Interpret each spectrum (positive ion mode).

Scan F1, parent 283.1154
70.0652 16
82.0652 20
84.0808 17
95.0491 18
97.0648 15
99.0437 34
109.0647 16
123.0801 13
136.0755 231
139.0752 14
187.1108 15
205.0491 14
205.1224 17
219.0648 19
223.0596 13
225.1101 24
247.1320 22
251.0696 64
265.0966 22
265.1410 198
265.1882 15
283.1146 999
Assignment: Best ion formula, uncertain: C12H20NaO6+. This scan alone may not settle the call. Retention time: 2.6 min.

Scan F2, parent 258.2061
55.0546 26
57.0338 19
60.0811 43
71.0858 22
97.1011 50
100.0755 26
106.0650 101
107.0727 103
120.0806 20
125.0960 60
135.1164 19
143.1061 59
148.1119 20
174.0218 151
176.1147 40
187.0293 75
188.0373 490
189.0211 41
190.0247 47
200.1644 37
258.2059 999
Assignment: Ion formula C14H28NO3+; adduct and structure open. This scan alone may not settle the call. Retention time: 2.6 min.

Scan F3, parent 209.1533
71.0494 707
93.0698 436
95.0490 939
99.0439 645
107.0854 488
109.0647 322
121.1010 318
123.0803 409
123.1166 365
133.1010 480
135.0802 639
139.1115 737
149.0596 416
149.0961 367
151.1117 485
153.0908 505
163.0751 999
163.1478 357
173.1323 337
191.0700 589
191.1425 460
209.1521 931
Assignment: Likely formula C13H20O2 ([M+H]+, ion C13H21O2+). Retention time: 2.7 min.
Peak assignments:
  m/z 71.0494 C4H7O+
  m/z 93.0698 C7H9+
  m/z 95.0490 C6H7O+
  m/z 99.0439 C5H7O2+
  m/z 107.0854 C8H11+
  m/z 109.0647 C7H9O+
  m/z 123.0803 C8H11O+
  m/z 123.1166 C9H15+
  m/z 135.0802 C9H11O+
  m/z 139.1115 C9H15O+
  m/z 149.0961 C10H13O+
  m/z 151.1117 C10H15O+
  m/z 153.0908 C9H13O2+
  m/z 163.1478 C12H19+
  m/z 173.1323 C13H17+
  m/z 191.1425 C13H19O+
  m/z 209.1521 C13H21O2+ precursor

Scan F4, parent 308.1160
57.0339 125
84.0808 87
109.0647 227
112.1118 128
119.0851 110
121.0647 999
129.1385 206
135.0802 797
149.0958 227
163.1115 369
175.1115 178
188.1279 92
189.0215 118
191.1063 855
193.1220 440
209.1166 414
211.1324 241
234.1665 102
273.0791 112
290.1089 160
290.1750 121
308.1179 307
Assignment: Mass differences fit H2O + NH3 to 273.0791. Small ions: 163.1115 C11H15O+, 149.0958 C10H13O+, 135.0802 C9H11O+, 121.0647 C8H9O+, 119.0851 C9H11+, 112.1118 C7H14N+, 109.0647 C7H9O+, 84.0808 C5H10N+, 57.0339 C3H5O+. Ranked ion formulas (unconfirmed): C12H22NO6S+, score 0.41; C15H19ClN3O2+, score 0.17. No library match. Retention time: 2.7 min.

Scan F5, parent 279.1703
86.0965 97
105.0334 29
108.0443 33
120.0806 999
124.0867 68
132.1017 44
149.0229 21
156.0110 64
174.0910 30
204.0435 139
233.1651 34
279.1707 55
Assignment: Tentatively H-Ile-Phe, CCC(C)C(N)C(=O)NC(Cc1ccccc1)C(=O)O or a related isomer (C15H22N2O3, [M+H]+). Class: Carboxylic acids and derivatives. Retention time: 2.5 min.
Peak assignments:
  m/z 86.0965 C5H12N+
  m/z 120.0806 C8H10N+
  m/z 132.1017 C6H14NO2+
  m/z 279.1707 C15H23N2O3+ precursor
Possible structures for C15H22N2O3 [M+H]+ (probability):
  H-Leu-Phe-OH, CC(C)CC(N)C(=O)NC(Cc1ccccc1)C(=O)O: 12%
  H-Phe-Leu-OH, CC(C)CC(NC(=O)C(N)Cc1ccccc1)C(=O)O: 6%
  H-Ile-Phe, CCC(C)C(N)C(=O)NC(Cc1ccccc1)C(=O)O: 5%
  Phenylalanylisoleucine, CCC(C)C(NC(=O)C(N)Cc1ccccc1)C(=O)O: 3%
  not listed: 74%

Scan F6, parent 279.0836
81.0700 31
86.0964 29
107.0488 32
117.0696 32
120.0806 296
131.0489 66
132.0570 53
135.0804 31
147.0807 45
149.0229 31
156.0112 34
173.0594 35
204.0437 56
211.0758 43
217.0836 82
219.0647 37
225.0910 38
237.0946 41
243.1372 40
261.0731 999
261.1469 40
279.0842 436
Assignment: Mass differences fit H2O to 261.0731. Ranked ion formulas (unconfirmed): C12H16NaO6+, score 0.72. The first would be C12H16O6 as [M+Na]+. Under C12H16NaO6+: fragment formulas: 261.0731 C12H14NaO5+, 217.0836 C11H14NaO3+, 147.0807 C10H11O+, 131.0489 C9H7O+. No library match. Retention time: 2.7 min.

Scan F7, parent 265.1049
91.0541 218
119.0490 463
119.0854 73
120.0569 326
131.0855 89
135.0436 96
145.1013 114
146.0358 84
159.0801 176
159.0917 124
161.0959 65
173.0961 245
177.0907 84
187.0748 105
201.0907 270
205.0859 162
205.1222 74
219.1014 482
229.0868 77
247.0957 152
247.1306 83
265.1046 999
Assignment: Best ion formula, uncertain: C12H18NaO5+. This ion alone may not settle the call. Retention time: 2.8 min.
Peak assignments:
  m/z 91.0541 C7H7+
  m/z 119.0490 C8H7O+
  m/z 119.0854 C9H11+
  m/z 120.0569 C8H8O+•
  m/z 131.0855 C10H11+
  m/z 135.0436 C8H7O2+
  m/z 145.1013 C11H13+
  m/z 146.0358 C9H6O2+•
  m/z 159.0801 C11H11O+
  m/z 161.0959 C11H13O+
  m/z 173.0961 C12H13O+
  m/z 177.0907 C11H13O2+
  m/z 187.0748 C12H11O2+
  m/z 205.0859 C12H13O3+
  m/z 265.1046 C12H18NaO5+ precursor

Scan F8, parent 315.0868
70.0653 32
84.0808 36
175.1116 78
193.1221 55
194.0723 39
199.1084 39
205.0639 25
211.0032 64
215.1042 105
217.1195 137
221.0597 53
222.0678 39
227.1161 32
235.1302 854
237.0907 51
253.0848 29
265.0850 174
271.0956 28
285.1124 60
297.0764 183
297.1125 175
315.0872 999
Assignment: Mass differences fit H2O to 297.0764, SO3 to 235.1302. No formula scored well. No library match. Retention time: 2.6 min.

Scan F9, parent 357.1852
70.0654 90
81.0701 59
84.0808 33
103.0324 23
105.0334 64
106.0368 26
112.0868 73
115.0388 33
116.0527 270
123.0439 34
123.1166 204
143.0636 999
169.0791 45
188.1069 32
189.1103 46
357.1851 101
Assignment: Small ions: 123.1166 C9H15+, 112.0868 C5H10N3+, 81.0701 C6H9+, 70.0654 C4H8N+. Ranked ion formulas (unconfirmed): C18H25N6S+, score 0.11. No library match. Retention time: 2.9 min.

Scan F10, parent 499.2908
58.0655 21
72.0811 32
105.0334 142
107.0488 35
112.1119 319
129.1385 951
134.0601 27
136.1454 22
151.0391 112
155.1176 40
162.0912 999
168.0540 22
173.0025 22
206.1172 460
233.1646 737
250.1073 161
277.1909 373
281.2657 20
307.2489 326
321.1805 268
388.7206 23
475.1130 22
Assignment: Best ion formula, uncertain: C27H39N4O5+. This ion alone may not settle the call. Retention time: 2.6 min.
Peak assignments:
  m/z 105.0334 C7H5O+
  m/z 112.1119 C7H14N+
  m/z 129.1385 C7H17N2+
  m/z 151.0391 C8H7O3+
  m/z 155.1176 C8H15N2O+
  m/z 162.0912 C10H12NO+
  m/z 206.1172 C12H16NO2+
  m/z 233.1646 C14H21N2O+
  m/z 250.1073 C13H16NO4+
  m/z 277.1909 C16H25N2O2+
  m/z 307.2489 C17H31N4O+
  m/z 321.1805 C17H25N2O4+

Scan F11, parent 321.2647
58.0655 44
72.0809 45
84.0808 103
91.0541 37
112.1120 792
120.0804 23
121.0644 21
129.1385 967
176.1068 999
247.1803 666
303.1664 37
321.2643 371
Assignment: [M+H]+ of C18H32N4O; best candidate, uncertain: NCCCNCCCCNCCCNC(=O)Cc1ccccc1. Class: Benzene and substituted derivatives. Retention time: 2.9 min.
Peak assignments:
  m/z 58.0655 C3H8N+
  m/z 72.0809 C4H10N+
  m/z 84.0808 C5H10N+
  m/z 112.1120 C7H14N+
  m/z 129.1385 C7H17N2+
  m/z 176.1068 C11H14NO+
  m/z 247.1803 C15H23N2O+
  m/z 321.2643 C18H33N4O+ precursor
Possible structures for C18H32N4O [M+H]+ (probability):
  NCCCNCCCCNCCCNC(=O)Cc1ccccc1: 70%
  not listed: 30%

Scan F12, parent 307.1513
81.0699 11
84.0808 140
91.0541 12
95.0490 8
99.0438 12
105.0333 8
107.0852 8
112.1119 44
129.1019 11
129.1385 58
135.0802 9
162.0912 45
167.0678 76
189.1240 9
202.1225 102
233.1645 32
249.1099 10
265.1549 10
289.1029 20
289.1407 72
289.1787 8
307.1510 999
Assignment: Mass differences fit H2O to 289.1407. Small ions: 135.0802 C9H11O+, 129.1385 C7H17N2+, 129.1019 C6H13N2O+, 112.1119 C7H14N+, 107.0852 C8H11+, 99.0438 C5H7O2+, 95.0490 C6H7O+, 91.0541 C7H7+, 84.0808 C5H10N+, 81.0699 C6H9+. No formula scored well. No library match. Retention time: 2.9 min.

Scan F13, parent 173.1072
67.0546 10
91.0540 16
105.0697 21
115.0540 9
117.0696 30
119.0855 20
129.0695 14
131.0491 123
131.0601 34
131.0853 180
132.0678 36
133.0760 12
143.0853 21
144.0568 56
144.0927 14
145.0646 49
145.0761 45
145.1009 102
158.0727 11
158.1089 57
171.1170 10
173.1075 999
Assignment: Best ion formula, uncertain: C11H13N2+. Retention time: 2.6 min.

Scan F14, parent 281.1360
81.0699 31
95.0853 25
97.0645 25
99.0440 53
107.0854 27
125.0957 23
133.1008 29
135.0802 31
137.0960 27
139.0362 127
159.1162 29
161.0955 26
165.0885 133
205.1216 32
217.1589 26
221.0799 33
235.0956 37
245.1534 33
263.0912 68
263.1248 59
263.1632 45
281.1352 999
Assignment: Best ion formula, uncertain: C13H22NaO5+. Retention time: 2.8 min.
Peak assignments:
  m/z 81.0699 C6H9+
  m/z 95.0853 C7H11+
  m/z 97.0645 C6H9O+
  m/z 99.0440 C5H7O2+
  m/z 107.0854 C8H11+
  m/z 125.0957 C8H13O+
  m/z 135.0802 C9H11O+
  m/z 137.0960 C9H13O+
  m/z 139.0362 C5H8NaO3+
  m/z 159.1162 C12H15+
  m/z 161.0955 C11H13O+
  m/z 165.0885 C8H14NaO2+
  m/z 205.1216 C13H17O2+
  m/z 263.1248 C13H20NaO4+
  m/z 281.1352 C13H22NaO5+ precursor

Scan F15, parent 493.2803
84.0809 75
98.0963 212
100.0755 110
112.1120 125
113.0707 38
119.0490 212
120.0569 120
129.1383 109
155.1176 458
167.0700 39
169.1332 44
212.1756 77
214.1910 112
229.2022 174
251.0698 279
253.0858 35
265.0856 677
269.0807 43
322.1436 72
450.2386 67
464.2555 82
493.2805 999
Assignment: Tentatively O=C1C2c3cc(ccc3OC2c2ccc(O)cc2)C2CC(O)=NCCCN1CCCCNCCCN2 or a related isomer (C28H36N4O4, [M+H]+). Class: 2-arylbenzofuran flavonoids. Retention time: 2.7 min.
Peak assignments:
  m/z 84.0809 C5H10N+
  m/z 98.0963 C6H12N+
  m/z 100.0755 C5H10NO+
  m/z 112.1120 C7H14N+
  m/z 113.0707 C5H9N2O+
  m/z 119.0490 C8H7O+
  m/z 120.0569 C8H8O+•
  m/z 129.1383 C7H17N2+
  m/z 155.1176 C8H15N2O+
  m/z 167.0700 C9H11O3+
  m/z 169.1332 C9H17N2O+
  m/z 212.1756 C11H22N3O+
  m/z 214.1910 C11H24N3O+
  m/z 229.2022 C11H25N4O+
  m/z 251.0698 C16H11O3+
  m/z 253.0858 C16H13O3+
  m/z 265.0856 C17H13O3+
  m/z 269.0807 C16H13O4+
  m/z 322.1436 C20H20NO3+
  m/z 450.2386 C26H32N3O4+
  m/z 493.2805 C28H37N4O4+ precursor
Possible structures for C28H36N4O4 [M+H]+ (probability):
  O=C1C2c3cc(ccc3OC2c2ccc(O)cc2)C2CC(O)=NCCCN1CCCCNCCCN2: 35%
  O=C1CC2NCCCNCCCCN(CCCN1)C(=O)C=Cc1ccc(O)c(c1)Oc1ccc2cc1: 12%
  O=C1CC2NCCCNCCCCN(CCCN1)C(=O)C1c3c(cccc32)OC1c1ccc(O)cc1: 11%
  O=C1CC2NCCCCNCCCN(CCCN1)C(=O)C1c3cc2ccc3OC1c1ccc(O)cc1: 6%
  not listed: 36%

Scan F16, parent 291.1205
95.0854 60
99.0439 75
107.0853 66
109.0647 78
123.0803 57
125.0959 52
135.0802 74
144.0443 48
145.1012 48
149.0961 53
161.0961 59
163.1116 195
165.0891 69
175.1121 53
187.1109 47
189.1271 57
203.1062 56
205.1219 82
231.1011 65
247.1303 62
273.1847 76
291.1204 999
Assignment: Likely formula C14H20O5 ([M+Na]+, ion C14H20NaO5+). Retention time: 2.9 min.
Peak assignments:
  m/z 95.0854 C7H11+
  m/z 99.0439 C5H7O2+
  m/z 107.0853 C8H11+
  m/z 109.0647 C7H9O+
  m/z 123.0803 C8H11O+
  m/z 125.0959 C8H13O+
  m/z 135.0802 C9H11O+
  m/z 145.1012 C11H13+
  m/z 149.0961 C10H13O+
  m/z 161.0961 C11H13O+
  m/z 163.1116 C11H15O+
  m/z 165.0891 C8H14NaO2+
  m/z 175.1121 C12H15O+
  m/z 187.1109 C13H15O+
  m/z 189.1271 C13H17O+
  m/z 203.1062 C13H15O2+
  m/z 205.1219 C13H17O2+
  m/z 231.1011 C14H15O3+
  m/z 247.1303 C13H20NaO3+
  m/z 291.1204 C14H20NaO5+ precursor

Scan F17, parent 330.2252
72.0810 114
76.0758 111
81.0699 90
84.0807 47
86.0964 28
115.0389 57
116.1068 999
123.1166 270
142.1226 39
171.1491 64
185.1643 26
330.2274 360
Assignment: Small ions: 171.1491 C9H19N2O+, 123.1166 C9H15+, 116.1068 C6H14NO+, 115.0389 C5H7O3+, 81.0699 C6H9+, 76.0758 C3H10NO+, 72.0810 C4H10N+. No formula scored well. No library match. Retention time: 2.6 min.

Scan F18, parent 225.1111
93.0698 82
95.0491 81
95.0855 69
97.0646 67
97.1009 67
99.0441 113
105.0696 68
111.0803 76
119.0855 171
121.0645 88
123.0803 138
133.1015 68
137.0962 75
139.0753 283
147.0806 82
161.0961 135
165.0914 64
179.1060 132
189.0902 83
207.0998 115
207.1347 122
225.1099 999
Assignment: Mass differences fit H2O to 207.0998, 2 H2O to 189.0902, CH2O2 to 179.1060, CH2O2 + H2O to 161.0961. Small ions: 139.0753 C8H11O2+, 137.0962 C9H13O+, 123.0803 C8H11O+, 121.0645 C8H9O+, 119.0855 C9H11+, 111.0803 C7H11O+, 105.0696 C8H9+, 99.0441 C5H7O2+, 97.1009 C7H13+, 97.0646 C6H9O+, 95.0855 C7H11+, 95.0491 C6H7O+, 93.0698 C7H9+. No formula scored well. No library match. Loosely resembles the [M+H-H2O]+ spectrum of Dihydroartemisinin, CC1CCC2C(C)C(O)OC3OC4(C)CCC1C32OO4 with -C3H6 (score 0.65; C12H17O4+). Retention time: 2.6 min.

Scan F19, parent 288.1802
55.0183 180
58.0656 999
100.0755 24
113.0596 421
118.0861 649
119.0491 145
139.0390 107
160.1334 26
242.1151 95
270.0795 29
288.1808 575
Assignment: Best ion formula, uncertain: C14H26NO5+. Retention time: 2.8 min.
Peak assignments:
  m/z 55.0183 C3H3O+
  m/z 58.0656 C3H8N+
  m/z 113.0596 C6H9O2+
  m/z 118.0861 C5H12NO2+
  m/z 119.0491 C8H7O+
  m/z 139.0390 C7H7O3+
  m/z 288.1808 C14H26NO5+ precursor

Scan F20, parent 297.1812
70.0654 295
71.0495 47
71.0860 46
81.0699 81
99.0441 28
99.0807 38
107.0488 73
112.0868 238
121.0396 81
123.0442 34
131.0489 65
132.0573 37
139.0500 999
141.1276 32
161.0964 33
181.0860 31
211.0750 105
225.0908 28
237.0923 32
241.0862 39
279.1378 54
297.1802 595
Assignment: Best ion formula, uncertain: C15H25N2O4+. This scan alone may not settle the call. Retention time: 2.8 min.
Peak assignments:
  m/z 70.0654 C4H8N+
  m/z 71.0495 C4H7O+
  m/z 71.0860 C5H11+
  m/z 81.0699 C6H9+
  m/z 107.0488 C7H7O+
  m/z 121.0396 C6H5N2O+
  m/z 131.0489 C9H7O+
  m/z 139.0500 C6H7N2O2+
  m/z 297.1802 C15H25N2O4+ precursor

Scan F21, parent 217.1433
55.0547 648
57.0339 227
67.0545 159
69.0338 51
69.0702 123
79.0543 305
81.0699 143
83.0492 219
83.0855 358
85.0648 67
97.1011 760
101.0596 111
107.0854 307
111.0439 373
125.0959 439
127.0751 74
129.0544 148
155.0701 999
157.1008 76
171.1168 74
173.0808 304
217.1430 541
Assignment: A weak lead: MG 8:0;O, C11H22O5, [M+H-H2O]+. Retention time: 2.8 min.
Peak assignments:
  m/z 55.0547 C4H7+
  m/z 57.0339 C3H5O+
  m/z 67.0545 C5H7+
  m/z 69.0338 C4H5O+
  m/z 69.0702 C5H9+
  m/z 79.0543 C6H7+
  m/z 81.0699 C6H9+
  m/z 83.0492 C5H7O+
  m/z 83.0855 C6H11+
  m/z 85.0648 C5H9O+
  m/z 97.1011 C7H13+
  m/z 101.0596 C5H9O2+
  m/z 107.0854 C8H11+
  m/z 111.0439 C6H7O2+
  m/z 125.0959 C8H13O+
  m/z 127.0751 C7H11O2+
  m/z 129.0544 C6H9O3+
  m/z 155.0701 C8H11O3+
  m/z 173.0808 C8H13O4+
  m/z 217.1430 C11H21O4+ precursor

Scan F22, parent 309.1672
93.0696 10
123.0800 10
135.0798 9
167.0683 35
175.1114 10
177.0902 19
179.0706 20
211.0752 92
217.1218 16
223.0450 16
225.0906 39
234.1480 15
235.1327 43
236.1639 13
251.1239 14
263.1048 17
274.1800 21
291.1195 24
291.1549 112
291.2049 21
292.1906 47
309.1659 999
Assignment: Best ion formula, uncertain: C15H26NaO5+. Retention time: 2.8 min.

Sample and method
Source given for the study: environmental samples
Acquired on: Q Exactive
Sample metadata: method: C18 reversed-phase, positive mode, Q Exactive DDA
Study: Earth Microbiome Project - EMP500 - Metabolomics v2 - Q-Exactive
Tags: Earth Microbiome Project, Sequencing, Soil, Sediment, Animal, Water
